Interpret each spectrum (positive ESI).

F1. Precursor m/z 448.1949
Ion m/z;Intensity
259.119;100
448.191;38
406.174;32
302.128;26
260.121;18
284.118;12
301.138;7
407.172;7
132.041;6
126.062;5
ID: Tentatively NC1=NC2NCC(CNc3ccc(C(=O)NC(CCC(=O)O)C(=O)O)cc3)NC2C(=O)N1 (C19H25N7O6, [M+H]+). Confidence 0.58. Eluted at 1.7 min.
Possible structures for C19H25N7O6 [M+H]+ (probability): NC1=NC2NCC(CNc3ccc(C(=O)NC(CCC(=O)O)C(=O)O)cc3)NC2C(=O)N1, p=0.58; none of these, p=0.42
Peaks: 448.191 C19H26N7O6+ (precursor); 406.174 C18H24N5O6+ (loss of CH2N2); 302.128 C17H14N6+•; 259.119 C13H15N4O2+; 132.041 C3H6N3O3+

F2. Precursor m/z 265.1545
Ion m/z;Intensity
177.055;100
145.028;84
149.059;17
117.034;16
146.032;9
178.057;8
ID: Ion C14H21N2O3+, likely [M+H]+ of C14H20N2O3; structure open. A better scan would help confirm this. Confidence 0.85. Eluted at 2.0 min.
Peaks: 177.055 C10H9O3+ (loss of C4H12N2); 149.059 C9H9O2+; 145.028 C9H5O2+; 117.034 C8H5O+

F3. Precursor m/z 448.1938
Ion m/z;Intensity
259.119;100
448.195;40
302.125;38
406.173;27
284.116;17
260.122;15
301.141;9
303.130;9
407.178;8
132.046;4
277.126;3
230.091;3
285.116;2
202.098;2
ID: Tentatively NC1=NC2NCC(CNc3ccc(C(=O)NC(CCC(=O)O)C(=O)O)cc3)NC2C(=O)N1 (C19H25N7O6, [M+H]+). Confidence 0.58. Eluted at 2.1 min.
Possible structures for C19H25N7O6 [M+H]+ (probability): NC1=NC2NCC(CNc3ccc(C(=O)NC(CCC(=O)O)C(=O)O)cc3)NC2C(=O)N1, p=0.58; none of these, p=0.42
Peaks: 448.195 C19H26N7O6+ (precursor); 406.173 C18H24N5O6+ (loss of CH2N2); 302.125 C14H16N5O3+; 284.116 C14H14N5O2+

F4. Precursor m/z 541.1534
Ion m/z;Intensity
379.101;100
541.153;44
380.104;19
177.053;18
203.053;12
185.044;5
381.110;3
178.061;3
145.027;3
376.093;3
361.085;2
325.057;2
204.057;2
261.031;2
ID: [M+Na]+ of C22H30O14; a weak lead is COc1cc(C=CC(=O)OCC2OC(CO)(OC3OC(CO)C(O)C(O)C3O)C(O)C2O)ccc1O or something close to it. Confidence 0.52. Eluted at 3.3 min.
Possible structures for C22H30O14 [M+Na]+ (probability): Arillatose B, COc1cc(C=CC(=O)OCC2OC(OC3(CO)OC(CO)C(O)C3O)C(O)C(O)C2O)ccc1O, p=0.17; COc1cc(C=CC(=O)OCC2OC(CO)(OC3OC(CO)C(O)C(O)C3O)C(O)C2O)ccc1O, p=0.06; Sibiricose A5, COc1cc(C=CC(=O)OC2C(O)C(CO)OC2(CO)OC2OC(CO)C(O)C(O)C2O)ccc1O, p=0.05; none of these, p=0.72
Peaks: 541.153 C22H30NaO14+ (precursor); 379.101 C16H20NaO9+; 203.053 C6H12NaO6+; 177.053 C8H10NaO3+

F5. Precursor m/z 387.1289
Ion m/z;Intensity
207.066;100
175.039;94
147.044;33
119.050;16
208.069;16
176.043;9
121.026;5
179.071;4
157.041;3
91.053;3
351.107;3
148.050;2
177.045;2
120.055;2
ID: [M+H]+ of C17H22O10; probably Sinapoylhexoside, COc1cc(C=CC(=O)OC2OC(CO)C(O)C(O)C2O)cc(OC)c1O or a near isomer. Class: Cinnamic acids and derivatives. Confidence 0.78. Eluted at 3.4 min.
Possible structures for C17H22O10 [M+H]+ (probability): COc1cc(C=CC(=O)OCC2OC(O)C(O)C(O)C2O)cc(OC)c1O, p=0.11; Sinapoylhexoside, COc1cc(C=CC(=O)OC2OC(CO)C(O)C(O)C2O)cc(OC)c1O, p=0.10; none of these, p=0.79
Peaks: 207.066 C11H11O4+; 175.039 C10H7O3+; 147.044 C9H7O2+; 119.050 C8H7O+

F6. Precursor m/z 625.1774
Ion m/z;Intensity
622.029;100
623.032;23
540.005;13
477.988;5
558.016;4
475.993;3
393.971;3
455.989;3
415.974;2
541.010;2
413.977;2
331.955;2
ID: The ion is C28H33O16+. Some main peaks are unassigned, so the spectrum may be mixed. Eluted at 3.8 min.

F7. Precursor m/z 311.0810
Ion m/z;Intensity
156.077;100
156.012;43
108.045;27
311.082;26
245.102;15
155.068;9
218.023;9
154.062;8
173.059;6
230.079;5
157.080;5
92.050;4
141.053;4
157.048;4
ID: Likely Sulfadimethoxine, COc1cc(NS(=O)(=O)c2ccc(N)cc2)nc(OC)n1 (C12H14N4O4S, [M+H]+). Confidence 0.79. Eluted at 4.3 min.
Possible structures for C12H14N4O4S [M+H]+ (probability): Sulfadimethoxine, COc1cc(NS(=O)(=O)c2ccc(N)cc2)nc(OC)n1, p=0.79; sulphamoprine, COc1cc(OC)nc(NS(=O)(=O)c2ccc(N)cc2)n1, p=0.09; Sulfadoxine, COc1ncnc(NS(=O)(=O)c2ccc(N)cc2)c1OC, p=0.05; none of these, p=0.07
Peaks: 311.082 C12H15N4O4S+ (precursor); 218.023 C6H8N3O4S+ (*S(=O)(=O)Nc1cc(OC)nc(OC)n1); 156.077 C6H10N3O2+ (*Nc1cc(OC)nc(OC)n1); 156.012 C6H6NO2S+ (*S(=O)(=O)c1ccc(N)cc1); 154.062 C6H8N3O2+ (*Nc1cc(OC)nc(OC)n1); 108.045 C6H6NO+; 92.050 C6H6N+ (*c1ccc(N)cc1)

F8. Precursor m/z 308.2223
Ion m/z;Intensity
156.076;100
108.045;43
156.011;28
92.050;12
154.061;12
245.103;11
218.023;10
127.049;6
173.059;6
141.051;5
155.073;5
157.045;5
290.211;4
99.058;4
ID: Ion formula probably C18H30NO3+. This spectrum alone may not be enough to confirm it. Some main peaks are unassigned, so the spectrum may be mixed. Eluted at 4.4 min.

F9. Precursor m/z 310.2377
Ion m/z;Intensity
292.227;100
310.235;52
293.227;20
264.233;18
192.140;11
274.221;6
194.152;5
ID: Mass differences fit H2O to 292.227, CH2O2 to 264.233. Formula candidates: C18H32NO3+ (score 0.96, explains 53%). If right, neutral C18H31NO3, [M+H]+. Under C18H32NO3+: assigned ions: 292.227 C18H30NO2+, 264.233 C17H30NO+. Eluted at 4.7 min.

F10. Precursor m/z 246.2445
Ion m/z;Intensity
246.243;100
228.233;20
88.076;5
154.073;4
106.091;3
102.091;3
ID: Mass differences fit H2O to 228.233. Fragments with one fitting formula: 88.076 C4H10NO+. Eluted at 5.1 min.

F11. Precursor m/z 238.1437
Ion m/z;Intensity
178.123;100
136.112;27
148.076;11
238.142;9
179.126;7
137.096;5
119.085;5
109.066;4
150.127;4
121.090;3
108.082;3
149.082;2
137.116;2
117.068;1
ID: Ion C13H20NO3+, likely [M+H]+ of C13H19NO3; structure open. Confidence 0.86. Eluted at 5.4 min.
Peaks: 238.142 C13H20NO3+ (precursor); 178.123 C11H16NO+ (loss of C2H4O2); 148.076 C9H10NO+ (loss of C4H10O2); 137.096 C9H13O+; 136.112 C9H14N+; 119.085 C9H11+

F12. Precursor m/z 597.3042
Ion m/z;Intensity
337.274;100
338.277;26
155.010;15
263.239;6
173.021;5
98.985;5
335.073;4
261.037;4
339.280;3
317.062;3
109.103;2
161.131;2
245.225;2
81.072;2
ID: Tentatively the lipid LPI 18:2 (C27H49O12P, [M+H]+). Confidence 0.67. Eluted at 6.6 min.
Peaks: 337.274 C21H37O3+; 173.021 C3H10O6P+; 155.010 C3H8O5P+; 98.985 H4O4P+

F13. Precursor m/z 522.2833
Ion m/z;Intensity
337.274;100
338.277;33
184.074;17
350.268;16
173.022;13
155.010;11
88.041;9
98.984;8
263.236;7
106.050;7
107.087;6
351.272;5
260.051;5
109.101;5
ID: Probably LPS 18:2, C24H44NO9P, as [M+H]+. Confidence 0.72. Eluted at 6.7 min.
Peaks: 337.274 C21H37O3+; 184.074 C5H15NO4P+; 173.022 C3H10O6P+; 109.101 C8H13+; 107.087 C8H11+; 106.050 C3H8NO3+; 98.984 H4O4P+

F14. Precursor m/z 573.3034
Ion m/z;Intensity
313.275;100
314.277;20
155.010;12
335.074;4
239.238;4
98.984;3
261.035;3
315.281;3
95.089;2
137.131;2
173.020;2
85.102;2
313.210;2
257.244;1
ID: Probably LPI 16:0, C25H49O12P, as [M+H]+. Confidence 0.90. Eluted at 6.8 min.
Peaks: 313.275 C19H37O3+; 155.010 C3H8O5P+

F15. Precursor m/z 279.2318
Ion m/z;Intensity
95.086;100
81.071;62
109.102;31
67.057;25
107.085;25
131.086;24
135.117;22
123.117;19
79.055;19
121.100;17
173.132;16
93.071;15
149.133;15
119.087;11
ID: Probably FA 18:3, C18H30O2, as [M+H]+. Confidence 0.81. Eluted at 7.0 min.
Peaks: 149.133 C11H17+; 135.117 C10H15+; 131.086 C10H11+; 123.117 C9H15+; 109.102 C8H13+; 107.085 C8H11+; 95.086 C7H11+; 93.071 C7H9+; 79.055 C6H7+

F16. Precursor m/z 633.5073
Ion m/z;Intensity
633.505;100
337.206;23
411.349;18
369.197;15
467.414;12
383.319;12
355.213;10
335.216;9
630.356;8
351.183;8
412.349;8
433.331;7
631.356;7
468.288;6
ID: Ion formula probably C37H70NaO6+. Eluted at 7.4 min.

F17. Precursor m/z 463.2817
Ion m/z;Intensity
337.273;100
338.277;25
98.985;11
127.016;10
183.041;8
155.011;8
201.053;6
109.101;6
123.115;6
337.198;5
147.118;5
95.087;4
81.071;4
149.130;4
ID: [M+H]+ of C23H43O7P; a weak lead is CCCCCC=CCC=CCCCCCCCC(=O)OCC(O)COP(=O)(O)OCC or something close to it. Confidence 0.52. Eluted at 7.4 min.
Possible structures for C23H43O7P [M+H]+ (probability): CCCCCC=CCC=CCCCCCCCC(=O)OCC(O)COP(=O)(O)OCC, p=0.41; CCCCCC=CCC=CCCCCCCCC(=O)OC(CO)COP(=O)(O)OCC (in silico), p=0.05; none of these, p=0.54
Peaks: 337.273 C21H37O3+; 201.053 C5H14O6P+; 155.011 C3H8O5P+; 147.118 C11H15+; 127.016 C2H8O4P+; 109.101 C8H13+; 98.985 H4O4P+; 81.071 C6H9+

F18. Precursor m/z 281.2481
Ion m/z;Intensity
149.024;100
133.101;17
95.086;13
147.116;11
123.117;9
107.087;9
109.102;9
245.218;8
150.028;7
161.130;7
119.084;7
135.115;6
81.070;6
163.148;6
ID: Fragments with one fitting formula: 163.148 C12H19+, 123.117 C9H15+, 109.102 C8H13+, 95.086 C7H11+, 81.070 C6H9+. Eluted at 7.4 min.

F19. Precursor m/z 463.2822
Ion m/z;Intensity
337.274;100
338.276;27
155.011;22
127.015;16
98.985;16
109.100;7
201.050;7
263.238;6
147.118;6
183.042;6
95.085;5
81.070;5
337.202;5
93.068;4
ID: [M+H]+ of C23H43O7P; a weak lead is CCCCCC=CCC=CCCCCCCCC(=O)OCC(O)COP(=O)(O)OCC or something close to it. Confidence 0.52. Eluted at 7.4 min.
Possible structures for C23H43O7P [M+H]+ (probability): CCCCCC=CCC=CCCCCCCCC(=O)OCC(O)COP(=O)(O)OCC, p=0.41; CCCCCC=CCC=CCCCCCCCC(=O)OC(CO)COP(=O)(O)OCC (in silico), p=0.05; none of these, p=0.54
Peaks: 337.274 C21H37O3+; 263.238 C18H31O+; 183.042 C5H12O5P+; 155.011 C3H8O5P+; 127.015 C2H8O4P+; 98.985 H4O4P+; 95.085 C7H11+; 81.070 C6H9+

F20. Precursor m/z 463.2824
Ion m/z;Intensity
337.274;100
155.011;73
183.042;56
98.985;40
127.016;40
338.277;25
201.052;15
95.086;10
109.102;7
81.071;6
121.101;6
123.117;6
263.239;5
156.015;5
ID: [M+H]+ of C23H43O7P; a weak lead is CCCCCC=CCC=CCCCCCCCC(=O)OCC(O)COP(=O)(O)OCC or something close to it. Class: Glycerophospholipids. Confidence 0.52. Eluted at 7.5 min.
Possible structures for C23H43O7P [M+H]+ (probability): CCCCCC=CCC=CCCCCCCCC(=O)OCC(O)COP(=O)(O)OCC, p=0.41; CCCCCC=CCC=CCCCCCCCC(=O)OC(CO)COP(=O)(O)OCC (in silico), p=0.05; none of these, p=0.54
Peaks: 337.274 C21H37O3+; 201.052 C5H14O6P+; 183.042 C5H12O5P+; 155.011 C3H8O5P+; 127.016 C2H8O4P+; 123.117 C9H15+; 121.101 C9H13+; 109.102 C8H13+; 98.985 H4O4P+; 95.086 C7H11+

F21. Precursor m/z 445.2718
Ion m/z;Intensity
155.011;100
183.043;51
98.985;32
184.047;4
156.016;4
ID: Ion formula probably C23H42O6P+. Another ion of the same compound would help confirm this. Confidence 0.78. Eluted at 7.5 min.
Peaks: 183.043 C5H12O5P+; 155.011 C3H8O5P+; 98.985 H4O4P+

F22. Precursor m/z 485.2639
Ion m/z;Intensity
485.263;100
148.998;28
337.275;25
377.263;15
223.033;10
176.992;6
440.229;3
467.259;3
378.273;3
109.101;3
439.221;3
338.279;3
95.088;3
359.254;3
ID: [M+Na]+ of C23H43O7P; a weak lead is CCCCCC=CCC=CCCCCCCCC(=O)OCC(O)COP(=O)(O)OCC or something close to it. Class: Glycerophospholipids. Confidence 0.56. Eluted at 7.5 min.
Possible structures for C23H43O7P [M+Na]+ (probability): CCCCCC=CCC=CCCCCCCCC(=O)OCC(O)COP(=O)(O)OCC, p=0.56; CCCCCC=CCC=CCCCCCCCC(=O)OC(CO)COP(=O)(O)OCC (in silico), p=0.05; none of these, p=0.39
Peaks: 485.263 C23H43NaO7P+ (precursor); 337.275 C21H37O3+; 176.992 C3H7NaO5P+; 148.998 C2H7NaO4P+; 109.101 C8H13+

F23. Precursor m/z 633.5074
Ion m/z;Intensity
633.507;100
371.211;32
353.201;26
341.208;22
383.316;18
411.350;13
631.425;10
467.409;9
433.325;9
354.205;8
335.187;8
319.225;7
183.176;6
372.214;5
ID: Ion formula probably C37H70NaO6+. Eluted at 7.6 min.

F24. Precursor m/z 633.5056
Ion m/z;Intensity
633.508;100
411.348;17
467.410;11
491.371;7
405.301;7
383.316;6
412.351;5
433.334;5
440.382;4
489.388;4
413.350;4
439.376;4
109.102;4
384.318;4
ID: Ion formula probably C37H70NaO6+. Confidence 0.65. Eluted at 7.7 min.
Peaks: 633.508 C37H70NaO6+ (precursor); 491.371 C28H52NaO5+; 467.410 C29H55O4+; 439.376 C25H52NaO4+; 411.348 C25H47O4+; 383.316 C23H43O4+; 109.102 C8H13+

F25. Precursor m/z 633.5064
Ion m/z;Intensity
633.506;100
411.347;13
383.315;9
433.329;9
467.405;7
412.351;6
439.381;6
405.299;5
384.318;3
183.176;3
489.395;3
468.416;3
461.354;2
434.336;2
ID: Ion formula probably C37H70NaO6+. A better scan would help confirm this. Eluted at 7.8 min.

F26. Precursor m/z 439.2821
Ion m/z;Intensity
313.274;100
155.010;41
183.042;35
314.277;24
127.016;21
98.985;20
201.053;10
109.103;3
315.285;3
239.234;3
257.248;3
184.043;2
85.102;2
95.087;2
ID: [M+H]+ of C21H43O7P; a weak lead is CCCCCCCCCCCCCCCC(=O)OCC(O)COP(=O)(O)OCC or something close to it. Confidence 0.69. Eluted at 7.8 min.
Possible structures for C21H43O7P [M+H]+ (probability): CCCCCCCCCCCCCCCC(=O)OCC(O)COP(=O)(O)OCC, p=0.69; CCCCCCCCCCCCCCCC(=O)OCC(O)COP(=O)(OC)OC, p=0.07; none of these, p=0.24
Peaks: 313.274 C19H37O3+; 201.053 C5H14O6P+; 183.042 C5H12O5P+; 155.010 C3H8O5P+; 127.016 C2H8O4P+; 98.985 H4O4P+

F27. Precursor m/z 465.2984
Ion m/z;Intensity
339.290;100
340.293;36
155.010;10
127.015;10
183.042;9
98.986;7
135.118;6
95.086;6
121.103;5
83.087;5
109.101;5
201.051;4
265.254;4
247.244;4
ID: Ion C23H46O7P+, likely [M+H]+ of C23H45O7P; structure open. Another ion of the same compound would help confirm this. Confidence 0.89. Eluted at 7.9 min.
Peaks: 339.290 C21H39O3+; 183.042 C5H12O5P+; 155.010 C3H8O5P+; 135.118 C10H15+; 127.015 C2H8O4P+; 109.101 C8H13+; 95.086 C7H11+

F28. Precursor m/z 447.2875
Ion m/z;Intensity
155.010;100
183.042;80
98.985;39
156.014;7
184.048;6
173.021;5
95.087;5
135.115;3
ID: Tentatively the lipid LPA 20:1 (C23H45O7P, [M+H-H2O]+). Another ion of the same compound would help confirm this. Confidence 0.55. Eluted at 8.0 min.
Peaks: 183.042 C5H12O5P+; 173.021 C3H10O6P+; 155.010 C3H8O5P+; 98.985 H4O4P+

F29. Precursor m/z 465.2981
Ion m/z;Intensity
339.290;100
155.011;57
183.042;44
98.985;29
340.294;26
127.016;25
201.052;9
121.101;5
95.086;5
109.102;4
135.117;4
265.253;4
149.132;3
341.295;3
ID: [M+H]+ of C23H45O7P; a weak lead is CCCCCCCCC=CCCCCCCCC(=O)OCC(O)COP(=O)(O)OCC or something close to it. Class: Glycerophospholipids. Confidence 0.50. Eluted at 8.0 min.
Possible structures for C23H45O7P [M+H]+ (probability): CCCCCCCCC=CCCCCCCCC(=O)OCC(O)COP(=O)(O)OCC, p=0.50; CCCCCCCCC=CCCCCCCCC(=O)OCC(O)COP(=O)(OC)OC, p=0.10; none of these, p=0.40
Peaks: 339.290 C21H39O3+; 183.042 C5H12O5P+; 155.011 C3H8O5P+; 127.016 C2H8O4P+; 121.101 C9H13+; 98.985 H4O4P+; 95.086 C7H11+

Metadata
Source given for the study: food metagenome
Mass spectrometer: maXis
Sample: method: dilution 5x; material: brown rice uncooked
Study: GFOP - subsets - Qemistree
Tags: food, global foodomics
